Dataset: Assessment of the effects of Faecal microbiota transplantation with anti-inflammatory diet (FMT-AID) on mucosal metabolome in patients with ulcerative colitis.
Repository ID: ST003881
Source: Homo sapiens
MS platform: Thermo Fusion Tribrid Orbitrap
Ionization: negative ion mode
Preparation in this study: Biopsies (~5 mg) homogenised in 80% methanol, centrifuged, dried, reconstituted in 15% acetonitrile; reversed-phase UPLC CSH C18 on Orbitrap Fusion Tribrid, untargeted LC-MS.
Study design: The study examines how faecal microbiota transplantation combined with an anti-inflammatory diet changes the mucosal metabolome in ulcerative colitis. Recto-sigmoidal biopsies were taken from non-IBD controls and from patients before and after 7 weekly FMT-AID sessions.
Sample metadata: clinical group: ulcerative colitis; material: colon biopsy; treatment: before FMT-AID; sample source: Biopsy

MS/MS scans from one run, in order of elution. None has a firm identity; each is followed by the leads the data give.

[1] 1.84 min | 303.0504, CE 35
{"mz": 135.031, "int": 100} "C5H3N4O- loss of C5H9ClO4"
{"mz": 267.073, "int": 68} "C10H11N4O5- loss of HCl"
Assignment: Likely Inosine, O=c1nc[nH]c2c1ncn2C1OC(CO)C(O)C1O (C10H12N4O5, [M+Cl]-). Estimated probability 0.78.
Candidates for C10H12N4O5 [M+Cl]-, with the chance of each: Inosine, O=c1nc[nH]c2c1ncn2C1OC(CO)C(O)C1O (0.78); other (0.22)

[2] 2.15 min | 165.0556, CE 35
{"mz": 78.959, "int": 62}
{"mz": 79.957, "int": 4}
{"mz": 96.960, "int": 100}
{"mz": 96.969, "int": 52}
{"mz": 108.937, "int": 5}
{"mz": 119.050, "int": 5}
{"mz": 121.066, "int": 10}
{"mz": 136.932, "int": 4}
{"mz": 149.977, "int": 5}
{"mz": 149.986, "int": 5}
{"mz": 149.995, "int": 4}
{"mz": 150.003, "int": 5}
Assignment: Composition C9H9O3-; not identified further. Some main peaks are unassigned, so the spectrum may be mixed. The spectrum may be mixed.

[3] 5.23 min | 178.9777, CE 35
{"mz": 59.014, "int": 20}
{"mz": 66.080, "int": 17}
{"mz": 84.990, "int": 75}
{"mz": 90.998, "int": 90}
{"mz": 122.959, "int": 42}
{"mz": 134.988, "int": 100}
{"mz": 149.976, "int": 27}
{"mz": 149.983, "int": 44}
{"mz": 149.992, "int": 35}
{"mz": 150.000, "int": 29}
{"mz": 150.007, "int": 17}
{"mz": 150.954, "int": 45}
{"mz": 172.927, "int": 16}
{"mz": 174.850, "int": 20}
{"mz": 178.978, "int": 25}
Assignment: Precursor loses CO2 to 134.988. The spectrum may be mixed.

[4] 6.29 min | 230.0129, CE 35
{"mz": 107.037, "int": 22} "C6H5NO-•"
{"mz": 149.968, "int": 8}
{"mz": 149.975, "int": 9}
{"mz": 149.983, "int": 11}
{"mz": 149.991, "int": 9}
{"mz": 149.999, "int": 7}
{"mz": 150.006, "int": 5}
{"mz": 150.056, "int": 100} "C8H8NO2- loss of SO3"
{"mz": 196.039, "int": 5}
{"mz": 230.013, "int": 20} "C8H8NO5S- (precursor)"
Assignment: Likely Paracetamol sulfate, CC(=O)Nc1ccc(OS(=O)(=O)O)cc1 or a close isomer (C8H9NO5S, [M-H]-). Estimated probability 0.86.
Candidates for C8H9NO5S [M-H]-, with the chance of each: Paracetamol sulfate, CC(=O)Nc1ccc(OS(=O)(=O)O)cc1 (0.42); other (0.58)

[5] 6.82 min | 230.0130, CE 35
{"mz": 79.957, "int": 5}
{"mz": 93.987, "int": 5}
{"mz": 107.038, "int": 18} "C6H5NO-•"
{"mz": 128.930, "int": 4}
{"mz": 133.090, "int": 5}
{"mz": 146.036, "int": 5}
{"mz": 149.961, "int": 5}
{"mz": 149.968, "int": 7}
{"mz": 149.976, "int": 9}
{"mz": 149.984, "int": 14}
{"mz": 149.992, "int": 10}
{"mz": 150.000, "int": 7}
{"mz": 150.056, "int": 100} "C8H8NO2- loss of SO3"
{"mz": 165.911, "int": 5}
{"mz": 180.030, "int": 6} "C8H6NO4- loss of H2OS"
{"mz": 182.078, "int": 5}
{"mz": 230.013, "int": 18} "C8H8NO5S- (precursor)"
Assignment: Likely Paracetamol sulfate, CC(=O)Nc1ccc(OS(=O)(=O)O)cc1 (C8H9NO5S, [M-H]-). This scan alone may not settle the call. Estimated probability 0.90.
Candidates for C8H9NO5S [M-H]-, with the chance of each: Paracetamol sulfate, CC(=O)Nc1ccc(OS(=O)(=O)O)cc1 (0.90); other (0.10)

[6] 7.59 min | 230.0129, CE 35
{"mz": 60.091, "int": 5}
{"mz": 65.092, "int": 6}
{"mz": 107.037, "int": 28} "C6H5NO-•"
{"mz": 108.081, "int": 6}
{"mz": 134.977, "int": 5}
{"mz": 149.963, "int": 8}
{"mz": 149.972, "int": 5}
{"mz": 149.980, "int": 12}
{"mz": 149.988, "int": 11}
{"mz": 149.996, "int": 11}
{"mz": 150.004, "int": 8}
{"mz": 150.056, "int": 100} "C8H8NO2- loss of SO3"
{"mz": 184.951, "int": 7}
{"mz": 230.013, "int": 25} "C8H8NO5S- (precursor)"
Assignment: Likely Paracetamol sulfate, CC(=O)Nc1ccc(OS(=O)(=O)O)cc1 or a close isomer (C8H9NO5S, [M-H]-). Estimated probability 0.85.
Candidates for C8H9NO5S [M-H]-, with the chance of each: Paracetamol sulfate, CC(=O)Nc1ccc(OS(=O)(=O)O)cc1 (0.42); other (0.58)

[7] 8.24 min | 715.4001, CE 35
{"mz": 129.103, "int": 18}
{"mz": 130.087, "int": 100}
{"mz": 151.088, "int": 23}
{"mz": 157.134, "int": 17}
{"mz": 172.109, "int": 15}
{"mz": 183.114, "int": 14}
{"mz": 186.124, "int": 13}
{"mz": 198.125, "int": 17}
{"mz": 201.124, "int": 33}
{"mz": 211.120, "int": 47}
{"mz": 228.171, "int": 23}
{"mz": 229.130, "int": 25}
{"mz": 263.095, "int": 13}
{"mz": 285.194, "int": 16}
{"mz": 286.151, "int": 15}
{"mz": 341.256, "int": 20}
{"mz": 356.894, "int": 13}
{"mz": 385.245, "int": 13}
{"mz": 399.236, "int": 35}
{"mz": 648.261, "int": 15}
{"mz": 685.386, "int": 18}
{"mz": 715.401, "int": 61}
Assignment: No annotation.

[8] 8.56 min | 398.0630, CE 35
{"mz": 114.022, "int": 17}
{"mz": 182.029, "int": 100} "C5H9FNO3S-"
{"mz": 245.991, "int": 5}
{"mz": 398.063, "int": 33} "C16H14F2N3O5S- (precursor)"
Assignment: Likely COc1ccnc(CS(=O)(=O)c2nc3ccc(OC(F)F)cc3[nH]2)c1OC (C16H15F2N3O5S, [M-H]-). Likely class: Benzimidazoles. Estimated probability 0.80.
Candidates for C16H15F2N3O5S [M-H]-, with the chance of each: COc1ccnc(CS(=O)(=O)c2nc3ccc(OC(F)F)cc3[nH]2)c1OC (0.80); other (0.20)

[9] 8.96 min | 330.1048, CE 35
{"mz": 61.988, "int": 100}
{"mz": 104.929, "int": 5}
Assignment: Formula candidates: C10H20NO11- (62% of fragment height); C13H21N3O3PS- (62% of fragment height).

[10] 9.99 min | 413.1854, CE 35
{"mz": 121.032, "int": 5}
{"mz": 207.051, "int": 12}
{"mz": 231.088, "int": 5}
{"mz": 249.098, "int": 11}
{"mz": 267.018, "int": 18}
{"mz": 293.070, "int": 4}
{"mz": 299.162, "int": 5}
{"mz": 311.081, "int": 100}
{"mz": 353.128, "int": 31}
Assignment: Formula candidates: C17H33O9S- (66% of fragment height).

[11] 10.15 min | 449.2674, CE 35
{"mz": 74.024, "int": 17}
{"mz": 78.959, "int": 10} "O3P-"
{"mz": 110.985, "int": 8} "CH4O4P-"
{"mz": 167.011, "int": 11} "C4H8O5P-"
{"mz": 281.249, "int": 100} "C18H33O2- loss of C4H9O5P"
{"mz": 311.081, "int": 7}
{"mz": 353.127, "int": 5}
{"mz": 449.267, "int": 17} "C22H42O7P- (precursor)"
Assignment: C22H42O7P-; most likely C22H43O7P as [M-H]-. No structure assigned. This scan alone may not settle the call. Estimated probability 0.88.
Candidates for C22H43O7P [M-H]-, with the chance of each: CCCCCCCCC=CCCCCCCCC(=O)OCC(O)COP(=O)(O)OC (0.40); CCCCCCCCC=CCCCCCCCC(=O)OC(CO)COP(=O)(O)OC (0.08); (2-methoxy-3-phosphonooxypropyl) (Z)-octadec-9-enoate, CCCCCCCCC=CCCCCCCCC(=O)OCC(COP(=O)(O)O)OC (0.05); other (0.47)

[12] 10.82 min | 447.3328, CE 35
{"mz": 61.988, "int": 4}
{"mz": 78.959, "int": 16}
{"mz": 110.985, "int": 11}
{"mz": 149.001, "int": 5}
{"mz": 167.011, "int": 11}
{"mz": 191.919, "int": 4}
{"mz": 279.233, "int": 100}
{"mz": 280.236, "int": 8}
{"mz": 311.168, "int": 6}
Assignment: Formula candidates: C24H47O7- (0% of fragment height).

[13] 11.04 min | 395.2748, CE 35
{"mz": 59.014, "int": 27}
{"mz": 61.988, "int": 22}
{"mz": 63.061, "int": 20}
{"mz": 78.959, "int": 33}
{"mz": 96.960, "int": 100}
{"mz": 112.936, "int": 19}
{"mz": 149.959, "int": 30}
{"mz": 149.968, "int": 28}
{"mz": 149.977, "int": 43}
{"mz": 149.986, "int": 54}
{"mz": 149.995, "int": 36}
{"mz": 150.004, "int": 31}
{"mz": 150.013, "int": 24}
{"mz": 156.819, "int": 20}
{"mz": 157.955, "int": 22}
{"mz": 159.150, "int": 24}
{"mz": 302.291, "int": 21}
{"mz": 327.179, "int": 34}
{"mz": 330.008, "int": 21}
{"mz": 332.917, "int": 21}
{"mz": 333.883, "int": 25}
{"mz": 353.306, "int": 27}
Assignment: No confident match or formula.

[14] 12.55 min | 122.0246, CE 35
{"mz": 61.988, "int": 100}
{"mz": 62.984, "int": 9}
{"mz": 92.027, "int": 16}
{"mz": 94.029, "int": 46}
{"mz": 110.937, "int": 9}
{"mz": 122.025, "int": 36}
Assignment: Ion formula probably C6H4NO2-. This spectrum alone may not be enough to confirm it.

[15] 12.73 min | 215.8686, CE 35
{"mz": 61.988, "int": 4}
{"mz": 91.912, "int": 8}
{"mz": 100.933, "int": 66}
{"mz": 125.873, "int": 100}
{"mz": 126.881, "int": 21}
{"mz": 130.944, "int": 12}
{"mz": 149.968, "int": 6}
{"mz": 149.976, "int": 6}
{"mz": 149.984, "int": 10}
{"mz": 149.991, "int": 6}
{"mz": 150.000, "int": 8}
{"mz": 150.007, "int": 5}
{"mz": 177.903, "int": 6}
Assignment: Reads as inorganic or metal-containing ion. Estimated probability 0.80.
